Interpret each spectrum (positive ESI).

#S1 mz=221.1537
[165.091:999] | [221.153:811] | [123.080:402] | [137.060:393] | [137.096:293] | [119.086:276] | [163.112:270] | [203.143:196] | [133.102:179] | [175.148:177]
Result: [M+H]+ of C14H20O2; best candidate, uncertain: 2,6-Di-tert-butyl-1,4-benzoquinone, CC(C)(C)C1=CC(=O)C=C(C(C)(C)C)C1=O. Estimated probability 0.58. Retention time: 10.2 min.
Structure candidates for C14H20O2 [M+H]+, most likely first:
  2,6-Di-tert-butyl-1,4-benzoquinone, CC(C)(C)C1=CC(=O)C=C(C(C)(C)C)C1=O: 0.58
  CC(C)(C)C1=CC(=O)C(C(C)(C)C)=CC1=O: 0.07
  2,2,5,7,8-Pentamethyl-6-chromanol, Cc1c(C)c2c(c(C)c1O)CCC(C)(C)O2: 0.06
  2,6-di(butan-2-yl)cyclohexa-2,5-diene-1,4-dione, CCC(C)C1=CC(=O)C=C(C(C)CC)C1=O: 0.04
  none of these: 0.25
Peak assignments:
  221.153 C14H21O2+ precursor
  203.143 C14H19O+ loss of H2O
  175.148 C13H19+ loss of CH2O2
  165.091 C10H13O2+ loss of C4H8
  163.112 C11H15O+ loss of C3H6O
  137.096 C9H13O+ loss of C5H8O
  137.060 C8H9O2+ loss of C6H12
  133.102 C10H13+ loss of C4H8O2
  119.086 C9H11+

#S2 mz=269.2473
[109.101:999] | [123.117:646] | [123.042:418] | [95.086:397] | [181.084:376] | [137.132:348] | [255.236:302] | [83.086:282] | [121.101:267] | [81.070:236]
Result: C17H33O2+; most likely C17H32O2 as [M+H]+. No structure assigned. Estimated probability 0.77. Retention time: 10.6 min.
Peak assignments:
  137.132 C10H17+
  123.117 C9H15+
  121.101 C9H13+
  109.101 C8H13+
  95.086 C7H11+
  83.086 C6H11+
  81.070 C6H9+

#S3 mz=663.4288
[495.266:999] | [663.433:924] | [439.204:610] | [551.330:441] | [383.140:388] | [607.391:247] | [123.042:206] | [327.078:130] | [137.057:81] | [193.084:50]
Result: Tentative composition C32H64NaO12+. This ion alone may not settle the call. Much of the strong signal is not assigned to this ion. Retention time: 10.6 min.

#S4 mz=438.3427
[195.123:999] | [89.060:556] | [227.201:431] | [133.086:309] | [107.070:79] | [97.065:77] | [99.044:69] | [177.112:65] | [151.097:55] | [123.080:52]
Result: Tentatively CCCCCCCCCCCC(=O)OCCOCCOCCOCCOCCO or a related isomer (C22H44O7, [M+NH4]+). Estimated probability 0.50. Retention time: 10.7 min.
Structure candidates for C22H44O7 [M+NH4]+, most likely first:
  CCCCCCCCCCCC(=O)OCCOCCOCCOCCOCCO: 0.44
  none of these: 0.56
Peak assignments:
  227.201 C14H27O2+
  195.123 C8H19O5+
  177.112 C8H17O4+
  151.097 C6H15O4+
  133.086 C6H13O3+
  107.070 C4H11O3+
  99.044 C5H7O2+
  97.065 C6H9O+
  89.060 C4H9O2+

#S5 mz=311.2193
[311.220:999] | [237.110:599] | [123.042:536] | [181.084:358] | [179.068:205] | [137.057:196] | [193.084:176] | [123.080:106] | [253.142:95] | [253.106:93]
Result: Formula: undetermined. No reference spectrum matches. Retention time: 10.7 min.

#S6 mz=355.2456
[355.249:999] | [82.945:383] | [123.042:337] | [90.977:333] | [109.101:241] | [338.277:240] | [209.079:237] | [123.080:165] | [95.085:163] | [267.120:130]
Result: Fragments with one fitting formula: 109.101 C8H13+, 95.085 C7H11+. Formula: undetermined. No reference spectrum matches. Retention time: 10.7 min.

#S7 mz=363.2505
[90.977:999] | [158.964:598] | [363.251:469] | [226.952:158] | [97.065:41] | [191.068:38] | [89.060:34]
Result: The ion is C20H36NaO4+. Much of the strong signal is not assigned to this ion. Retention time: 10.9 min.

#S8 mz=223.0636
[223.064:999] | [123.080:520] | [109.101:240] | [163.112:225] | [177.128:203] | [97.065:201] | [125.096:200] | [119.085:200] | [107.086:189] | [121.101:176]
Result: Fragments with one fitting formula: 125.096 C8H13O+, 119.085 C9H11+, 107.086 C8H11+, 97.065 C6H9O+. Formula: undetermined. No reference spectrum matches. Retention time: 10.9 min.

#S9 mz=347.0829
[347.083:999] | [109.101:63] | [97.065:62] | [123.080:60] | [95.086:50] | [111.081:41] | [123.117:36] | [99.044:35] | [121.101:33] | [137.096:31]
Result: Fragments with one fitting formula: 137.096 C9H13O+, 123.117 C9H15+, 121.101 C9H13+, 111.081 C7H11O+, 109.101 C8H13+, 99.044 C5H7O2+, 97.065 C6H9O+, 95.086 C7H11+. Ranked ion formulas (unconfirmed): C10H19O13+, score 0.17. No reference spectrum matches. Retention time: 10.9 min.

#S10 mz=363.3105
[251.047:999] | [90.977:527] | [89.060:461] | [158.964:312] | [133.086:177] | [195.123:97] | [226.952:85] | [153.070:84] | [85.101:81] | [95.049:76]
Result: Tentative composition C20H43O5+. Much of the strong signal is not assigned to this ion. Retention time: 10.9 min.

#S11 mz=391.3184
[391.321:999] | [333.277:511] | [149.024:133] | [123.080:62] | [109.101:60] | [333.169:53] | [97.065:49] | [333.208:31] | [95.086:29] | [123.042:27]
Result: Fragments with one fitting formula: 109.101 C8H13+, 97.065 C6H9O+, 95.086 C7H11+. Ranked ion formulas (unconfirmed): C23H44NaO3+, score 0.11. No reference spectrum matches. Retention time: 11.0 min.

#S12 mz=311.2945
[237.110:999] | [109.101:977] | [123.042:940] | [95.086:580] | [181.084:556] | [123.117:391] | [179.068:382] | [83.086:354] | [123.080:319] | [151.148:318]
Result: C20H39O2+; most likely C20H38O2 as [M+H]+. No structure assigned. Estimated probability 0.77. Retention time: 11.0 min.
Peak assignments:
  151.148 C11H19+
  123.117 C9H15+
  109.101 C8H13+
  95.086 C7H11+
  83.086 C6H11+

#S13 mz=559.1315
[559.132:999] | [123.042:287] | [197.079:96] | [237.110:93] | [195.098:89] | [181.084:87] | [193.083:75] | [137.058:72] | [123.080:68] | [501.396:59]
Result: Formula: undetermined. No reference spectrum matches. Retention time: 11.2 min.

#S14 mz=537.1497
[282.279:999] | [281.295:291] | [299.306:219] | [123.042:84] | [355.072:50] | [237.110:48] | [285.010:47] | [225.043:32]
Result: Likely siloxane background ion. This scan alone may not settle the call. Estimated probability 0.93. Retention time: 11.2 min.

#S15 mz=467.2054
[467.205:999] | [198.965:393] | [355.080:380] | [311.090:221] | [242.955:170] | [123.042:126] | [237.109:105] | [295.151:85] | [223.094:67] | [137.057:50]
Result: Formula: undetermined. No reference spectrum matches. Retention time: 11.3 min.

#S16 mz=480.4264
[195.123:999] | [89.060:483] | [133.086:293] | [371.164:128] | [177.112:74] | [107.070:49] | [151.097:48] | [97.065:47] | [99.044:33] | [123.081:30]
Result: Tentative composition C26H58NO6+. Estimated probability 0.50. Retention time: 11.3 min.
Structure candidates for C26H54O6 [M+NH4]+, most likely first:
  2-[2-[2-[2-(2-hexadecoxyethoxy)ethoxy]ethoxy]ethoxy]ethanol, CCCCCCCCCCCCCCCCOCCOCCOCCOCCOCCO: 0.10
  none of these: 0.90
Peak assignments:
  195.123 C8H19O5+
  151.097 C6H15O4+
  107.070 C4H11O3+
  97.065 C6H9O+

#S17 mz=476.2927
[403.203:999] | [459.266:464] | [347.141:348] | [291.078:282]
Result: Mass differences fit NH3 to 459.266. Ranked ion formulas (unconfirmed): C27H43NO4P+, score 0.28; C24H43N3NaO3S+, score 0.09. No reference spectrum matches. Retention time: 11.4 min.

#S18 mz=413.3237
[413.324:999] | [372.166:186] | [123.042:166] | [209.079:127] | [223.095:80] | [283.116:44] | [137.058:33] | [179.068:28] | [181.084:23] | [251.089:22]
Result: Tentative composition C22H46NaO5+. This ion alone may not settle the call. Retention time: 11.4 min.

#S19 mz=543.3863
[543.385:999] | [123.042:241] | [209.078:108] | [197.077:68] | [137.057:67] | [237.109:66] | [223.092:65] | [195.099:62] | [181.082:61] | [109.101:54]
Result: Formula: undetermined. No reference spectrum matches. Retention time: 11.5 min.

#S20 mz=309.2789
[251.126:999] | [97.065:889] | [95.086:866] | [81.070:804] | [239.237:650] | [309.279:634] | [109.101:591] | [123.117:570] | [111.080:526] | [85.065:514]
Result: The ion is C20H37O2+. Estimated probability 1.00. Retention time: 11.5 min.
Peak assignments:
  309.279 C20H37O2+ precursor
  239.237 C16H31O+ loss of C4H6O
  123.117 C9H15+
  111.080 C7H11O+
  109.101 C8H13+
  97.065 C6H9O+
  95.086 C7H11+
  85.065 C5H9O+
  81.070 C6H9+

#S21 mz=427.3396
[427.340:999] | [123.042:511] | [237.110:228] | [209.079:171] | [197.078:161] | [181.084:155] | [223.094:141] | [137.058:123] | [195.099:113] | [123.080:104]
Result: Tentative composition C23H48NaO5+. This ion alone may not settle the call. Estimated probability 0.68. Retention time: 11.6 min.

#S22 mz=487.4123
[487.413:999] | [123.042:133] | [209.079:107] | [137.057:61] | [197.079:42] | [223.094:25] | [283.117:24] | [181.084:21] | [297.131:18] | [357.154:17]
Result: Formula: undetermined. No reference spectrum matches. Retention time: 12.1 min.

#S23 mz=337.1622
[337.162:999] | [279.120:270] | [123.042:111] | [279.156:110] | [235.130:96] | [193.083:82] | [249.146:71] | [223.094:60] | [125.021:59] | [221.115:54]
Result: C16H26NaO6+; most likely C16H26O6 as [M+Na]+. No structure assigned. Estimated probability 0.85. Retention time: 12.2 min.
Peak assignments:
  337.162 C16H26NaO6+ precursor
  279.156 C14H24NaO4+ loss of C2H2O2
  279.120 C13H20NaO5+ loss of C3H6O
  249.146 C13H22NaO3+ loss of C3H4O3
  235.130 C12H20NaO3+
  223.094 C10H16NaO4+
  221.115 C11H18NaO3+
  193.083 C9H14NaO3+
  125.021 C4H6NaO3+
  123.042 C5H8NaO2+

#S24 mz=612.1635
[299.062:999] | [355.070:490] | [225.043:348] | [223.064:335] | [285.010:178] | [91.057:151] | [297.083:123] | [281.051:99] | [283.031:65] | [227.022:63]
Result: Likely siloxane background ion. Estimated probability 0.95. Retention time: 12.4 min.

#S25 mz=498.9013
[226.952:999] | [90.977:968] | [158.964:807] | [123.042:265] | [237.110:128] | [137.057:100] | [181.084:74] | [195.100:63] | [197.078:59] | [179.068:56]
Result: Probably not a sample metabolite as such: salt cluster ion, C7H7O14Na8+. Estimated probability 0.64. Retention time: 12.6 min.

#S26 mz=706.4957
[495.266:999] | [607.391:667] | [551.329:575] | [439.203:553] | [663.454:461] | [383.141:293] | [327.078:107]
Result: Ranked ion formulas (unconfirmed): C44H69NO4P+, score 0.11. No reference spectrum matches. Retention time: 13.1 min.

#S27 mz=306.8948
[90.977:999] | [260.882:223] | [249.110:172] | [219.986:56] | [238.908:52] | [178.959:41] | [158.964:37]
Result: Likely inorganic or metal-containing ion. Estimated probability 0.80. Retention time: 13.1 min.

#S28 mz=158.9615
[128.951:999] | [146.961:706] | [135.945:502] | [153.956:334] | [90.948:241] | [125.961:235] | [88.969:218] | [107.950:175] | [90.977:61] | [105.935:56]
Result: Likely inorganic or metal-containing ion. Estimated probability 0.80. Retention time: 13.4 min.

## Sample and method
Source given for the study: environmental samples
MS platform: Q Exactive
Study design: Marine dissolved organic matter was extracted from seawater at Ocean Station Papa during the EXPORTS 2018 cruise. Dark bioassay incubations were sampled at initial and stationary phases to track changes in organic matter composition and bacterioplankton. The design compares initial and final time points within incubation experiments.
Setting: dark incubation experiment
Time: initial
Extract: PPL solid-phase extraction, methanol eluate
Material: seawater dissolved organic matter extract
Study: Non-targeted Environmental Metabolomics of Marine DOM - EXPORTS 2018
